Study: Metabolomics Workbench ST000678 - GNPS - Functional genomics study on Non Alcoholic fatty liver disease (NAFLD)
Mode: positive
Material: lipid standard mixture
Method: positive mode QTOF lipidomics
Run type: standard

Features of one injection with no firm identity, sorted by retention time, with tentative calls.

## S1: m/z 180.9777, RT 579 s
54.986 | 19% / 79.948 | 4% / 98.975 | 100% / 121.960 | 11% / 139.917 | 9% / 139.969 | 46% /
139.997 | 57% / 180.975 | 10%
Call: Reads as inorganic or metal-containing ion. Confidence 0.80.

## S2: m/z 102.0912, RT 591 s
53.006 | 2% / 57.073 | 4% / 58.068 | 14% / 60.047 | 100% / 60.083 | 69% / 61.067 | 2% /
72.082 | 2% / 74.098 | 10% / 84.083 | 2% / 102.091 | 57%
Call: Tentative composition C5H12NO+.

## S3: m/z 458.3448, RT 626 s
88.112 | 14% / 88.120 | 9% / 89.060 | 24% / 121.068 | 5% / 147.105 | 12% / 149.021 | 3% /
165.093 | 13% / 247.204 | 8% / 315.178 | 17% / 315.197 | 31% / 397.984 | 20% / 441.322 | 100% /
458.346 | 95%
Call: By mass alone: 89.060 C4H9O2+, 88.112 C5H14N+. Possible markers: 89.060 (polyethylene glycol unit).

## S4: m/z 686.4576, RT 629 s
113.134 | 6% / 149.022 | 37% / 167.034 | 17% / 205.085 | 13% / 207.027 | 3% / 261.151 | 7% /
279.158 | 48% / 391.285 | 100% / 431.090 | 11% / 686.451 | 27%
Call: Ranked ion formulas (unconfirmed): C33H69NO11P+ (score 0.10, explains 86%).

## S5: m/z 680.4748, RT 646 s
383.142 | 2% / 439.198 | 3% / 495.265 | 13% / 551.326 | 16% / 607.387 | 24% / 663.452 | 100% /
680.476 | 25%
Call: Likely Tris(2,4-di-tert-butylphenyl)phosphate, CC(C)(C)c1ccc(OP(=O)(Oc2ccc(C(C)(C)C)cc2C(C)(C)C)Oc2ccc(C(C)(C)C)cc2C(C)(C)C)c(C(C)(C)C)c1 or a close isomer (C42H63O4P, [M+NH4]+). Confidence 0.78.
Fragment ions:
m/z 495.265 C30H40O4P+
m/z 551.326 C34H48O4P+
m/z 607.387 C38H56O4P+
m/z 663.452 C42H64O4P+
m/z 680.476 C42H67NO4P+ precursor
Possible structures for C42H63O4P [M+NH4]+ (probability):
Tris(2,4-di-tert-butylphenyl)phosphate, CC(C)(C)c1ccc(OP(=O)(Oc2ccc(C(C)(C)C)cc2C(C)(C)C)Oc2ccc(C(C)(C)C)cc2C(C)(C)C)c(C(C)(C)C)c1, p=0.36
tris(3,5-ditert-butylphenyl) phosphate, CC(C)(C)c1cc(OP(=O)(Oc2cc(C(C)(C)C)cc(C(C)(C)C)c2)Oc2cc(C(C)(C)C)cc(C(C)(C)C)c2)cc(C(C)(C)C)c1, p=0.04
not listed, p=0.60

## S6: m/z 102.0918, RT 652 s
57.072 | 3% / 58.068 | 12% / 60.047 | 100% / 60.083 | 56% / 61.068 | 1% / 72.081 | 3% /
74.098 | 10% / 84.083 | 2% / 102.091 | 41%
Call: Tentative composition C5H12NO+.

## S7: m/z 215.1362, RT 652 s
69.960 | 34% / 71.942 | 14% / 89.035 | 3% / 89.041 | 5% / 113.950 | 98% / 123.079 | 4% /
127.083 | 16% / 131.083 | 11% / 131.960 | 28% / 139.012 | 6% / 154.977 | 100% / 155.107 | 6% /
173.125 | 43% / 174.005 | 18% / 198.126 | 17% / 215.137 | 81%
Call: Neutral losses: C2H2O to 173.125.

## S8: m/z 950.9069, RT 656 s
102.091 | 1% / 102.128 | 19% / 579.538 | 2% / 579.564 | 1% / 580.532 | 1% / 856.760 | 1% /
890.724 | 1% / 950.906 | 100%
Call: Tentative composition C60H120NO6+. Confidence 0.77.
Fragment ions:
m/z 580.532 C36H70NO4+
m/z 950.906 C60H120NO6+ precursor

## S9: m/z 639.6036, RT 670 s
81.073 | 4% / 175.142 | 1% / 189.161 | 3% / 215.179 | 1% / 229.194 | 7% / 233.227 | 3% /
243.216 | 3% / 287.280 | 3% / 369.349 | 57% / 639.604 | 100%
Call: Tentatively CCCCCCCCCCCCCCCCC(=O)OC1CCC2(C)C(=CCC3C2CCC2(C)C(C(C)CCCC(C)C)CCC32)C1 or a related isomer (C44H78O2, [M+H]+). Confidence 0.50.
Fragment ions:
m/z 229.194 C17H25+
m/z 233.227 C17H29+
m/z 369.349 C27H45+
m/z 639.604 C44H79O2+ precursor
Possible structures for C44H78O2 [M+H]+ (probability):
CCCCCCCCCCCCCCCCC(=O)OC1CCC2(C)C(=CCC3C2CCC2(C)C(C(C)CCCC(C)C)CCC32)C1, p=0.43
not listed, p=0.57

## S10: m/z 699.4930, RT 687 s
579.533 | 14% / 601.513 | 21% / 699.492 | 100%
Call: C37H73NaO8P+; most likely C37H73O8P as [M+Na]+. No structure assigned. Confidence 0.80.
Fragment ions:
m/z 579.533 C35H72NaO4+
m/z 601.513 C37H70NaO4+
m/z 699.492 C37H73NaO8P+ precursor

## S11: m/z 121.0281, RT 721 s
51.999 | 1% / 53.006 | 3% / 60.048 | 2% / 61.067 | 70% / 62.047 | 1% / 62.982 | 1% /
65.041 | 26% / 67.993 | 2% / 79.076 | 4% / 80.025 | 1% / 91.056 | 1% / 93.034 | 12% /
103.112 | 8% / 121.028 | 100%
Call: The ion is C7H5O2+.

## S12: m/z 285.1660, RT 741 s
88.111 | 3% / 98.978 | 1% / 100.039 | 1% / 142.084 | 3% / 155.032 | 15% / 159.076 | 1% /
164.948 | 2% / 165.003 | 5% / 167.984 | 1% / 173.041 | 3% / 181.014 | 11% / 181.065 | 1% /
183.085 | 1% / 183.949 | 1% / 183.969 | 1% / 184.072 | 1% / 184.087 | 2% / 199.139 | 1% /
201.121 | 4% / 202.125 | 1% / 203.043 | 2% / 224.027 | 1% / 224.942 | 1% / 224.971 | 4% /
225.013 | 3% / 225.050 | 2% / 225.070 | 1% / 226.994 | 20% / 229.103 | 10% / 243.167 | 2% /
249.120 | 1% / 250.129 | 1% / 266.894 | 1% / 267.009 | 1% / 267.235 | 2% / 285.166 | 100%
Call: Neutral losses: C4H8 to 229.103. By mass alone: 88.111 C5H14N+.
